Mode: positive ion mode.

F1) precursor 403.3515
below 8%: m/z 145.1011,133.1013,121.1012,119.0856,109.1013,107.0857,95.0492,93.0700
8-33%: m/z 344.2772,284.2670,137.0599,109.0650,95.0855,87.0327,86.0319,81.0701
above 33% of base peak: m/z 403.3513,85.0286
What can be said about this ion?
Small ions: 145.1011 C11H13+, 137.0599 C8H9O2+, 133.1013 C10H13+, 121.1012 C9H13+, 119.0856 C9H11+, 109.1013 C8H13+, 109.0650 C7H9O+, 107.0857 C8H11+, 95.0855 C7H11+, 95.0492 C6H7O+, 93.0700 C7H9+, 85.0286 C4H5O2+, 81.0701 C6H9+. No confident formula. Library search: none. RT 10.1 min.

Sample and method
Source given for the study: environmental samples
Acquired on: Q Exactive
Study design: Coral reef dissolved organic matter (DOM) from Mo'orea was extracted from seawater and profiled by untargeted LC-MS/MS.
Material: seawater DOM (PPL extract)
Setting: coral reef, Mo'orea
Method: Q Exactive LC-MS/MS, PPL extract
Data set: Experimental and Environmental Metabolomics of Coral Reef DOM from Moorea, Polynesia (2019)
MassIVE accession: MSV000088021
